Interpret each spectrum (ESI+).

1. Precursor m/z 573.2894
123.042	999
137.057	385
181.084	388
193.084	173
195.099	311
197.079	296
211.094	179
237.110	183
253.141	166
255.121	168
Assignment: Ranked ion formulas (unconfirmed): C26H46NaO12+ (score 0.23, explains 96%). Eluted at 10.8 min.

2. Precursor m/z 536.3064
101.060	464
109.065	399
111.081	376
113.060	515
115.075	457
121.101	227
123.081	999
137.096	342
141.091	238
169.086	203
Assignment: Best ion formula, uncertain: C25H46NO11+. Eluted at 6.7 min.
Peak assignments: 169.086: C9H13O3+; 141.091: C8H13O2+; 137.096: C9H13O+; 123.081: C8H11O+; 121.101: C9H13+; 115.075: C6H11O2+; 113.060: C6H9O2+; 111.081: C7H11O+; 109.065: C7H9O+; 101.060: C5H9O2+

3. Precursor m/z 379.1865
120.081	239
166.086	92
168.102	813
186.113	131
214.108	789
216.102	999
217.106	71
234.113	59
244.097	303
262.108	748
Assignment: C19H27N2O6+; most likely C19H26N2O6 as [M+H]+. No structure assigned. Likely class: Carboxylic acids and derivatives. Eluted at 3.7 min.
Peak assignments: 262.108: C14H16NO4+; 244.097: C14H14NO3+; 234.113: C13H16NO3+; 216.102: C13H14NO2+; 214.108: C10H16NO4+; 186.113: C9H16NO3+; 168.102: C9H14NO2+; 166.086: C9H12NO2+; 120.081: C8H10N+

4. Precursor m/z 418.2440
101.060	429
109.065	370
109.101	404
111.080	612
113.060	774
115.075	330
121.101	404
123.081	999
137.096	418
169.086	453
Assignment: Best ion formula, uncertain: C20H36NO8+. Eluted at 7.0 min.
Peak assignments: 169.086: C9H13O3+; 137.096: C9H13O+; 123.081: C8H11O+; 121.101: C9H13+; 115.075: C6H11O2+; 113.060: C6H9O2+; 111.080: C7H11O+; 109.101: C8H13+; 109.065: C7H9O+; 101.060: C5H9O2+

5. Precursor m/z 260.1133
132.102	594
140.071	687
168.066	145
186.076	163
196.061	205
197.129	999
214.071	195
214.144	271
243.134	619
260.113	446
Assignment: Mass differences fit C2H6O to 214.071. By mass alone: 168.066 C8H10NO3+, 140.071 C7H10NO2+, 132.102 C6H14NO2+. Eluted at 0.8 min.

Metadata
Organism or sample type: Streptomyces sp. BK208
Acquired on: Q Exactive
Study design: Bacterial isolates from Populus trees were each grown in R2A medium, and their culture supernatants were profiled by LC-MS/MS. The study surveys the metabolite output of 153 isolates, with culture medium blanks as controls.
This injection: strain: Streptomyces sp. BK208; medium: R2A; material: culture supernatant; method: C18 reverse phase, positive mode, Q Exactive; extract: methanol-water (1:1)
Project: Populus trees 153 microbial isolates
Tags: Populus tree, Plant-microbiome
